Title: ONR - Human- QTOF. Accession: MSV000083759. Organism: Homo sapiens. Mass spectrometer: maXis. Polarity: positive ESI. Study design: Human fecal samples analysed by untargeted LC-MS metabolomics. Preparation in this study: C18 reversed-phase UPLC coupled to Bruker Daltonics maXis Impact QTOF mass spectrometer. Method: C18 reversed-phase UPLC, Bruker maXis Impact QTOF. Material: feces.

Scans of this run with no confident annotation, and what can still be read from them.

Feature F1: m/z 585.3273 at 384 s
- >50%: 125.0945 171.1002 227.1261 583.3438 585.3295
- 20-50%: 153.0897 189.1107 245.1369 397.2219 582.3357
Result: Low-mass fragments fit 171.1002 C9H15O3+. No confident formula. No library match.

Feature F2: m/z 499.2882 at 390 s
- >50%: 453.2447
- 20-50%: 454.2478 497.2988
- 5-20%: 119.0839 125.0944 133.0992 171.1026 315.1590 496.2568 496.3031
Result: Mass differences fit C2H6O to 453.2447. Low-mass fragments fit 133.0992 C10H13+, 119.0839 C9H11+. No confident formula. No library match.

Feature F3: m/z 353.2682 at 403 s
- >50%: 95.0845 [C7H11+] 107.0842 [C8H11+] 121.1000 [C9H13+] 135.1158 [C10H15+] 261.2210
- 20-50%: 81.0684 [C6H9+] 93.0691 [C7H9+] 131.0845 [C10H11+] 147.1144 [C11H15+] 149.1309 [C11H17+]
Result: Ion formula C21H37O4+; adduct and structure open. Class: Fatty Acyls.

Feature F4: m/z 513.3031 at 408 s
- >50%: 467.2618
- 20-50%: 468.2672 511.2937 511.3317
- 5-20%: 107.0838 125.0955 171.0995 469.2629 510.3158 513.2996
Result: Low-mass fragments fit 125.0955 C8H13O+, 107.0838 C8H11+. No confident formula. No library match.

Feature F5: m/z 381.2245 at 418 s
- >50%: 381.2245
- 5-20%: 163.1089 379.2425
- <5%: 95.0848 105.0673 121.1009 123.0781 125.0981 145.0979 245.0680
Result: Low-mass fragments fit 121.1009 C9H13+, 95.0848 C7H11+. No confident formula. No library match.

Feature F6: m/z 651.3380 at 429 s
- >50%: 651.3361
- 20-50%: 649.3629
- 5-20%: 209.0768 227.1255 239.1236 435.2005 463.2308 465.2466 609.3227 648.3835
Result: Mass differences fit C2H2O to 609.3227. No confident formula. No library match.

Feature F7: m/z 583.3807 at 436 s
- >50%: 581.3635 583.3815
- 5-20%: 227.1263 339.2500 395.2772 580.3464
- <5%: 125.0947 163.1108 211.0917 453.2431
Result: Low-mass fragments fit 163.1108 C11H15O+. No confident formula. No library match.

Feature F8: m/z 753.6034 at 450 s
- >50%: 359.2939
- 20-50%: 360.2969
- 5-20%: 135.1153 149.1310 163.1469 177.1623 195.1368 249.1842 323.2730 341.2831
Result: Ion formula C48H81O6+; adduct and structure open.
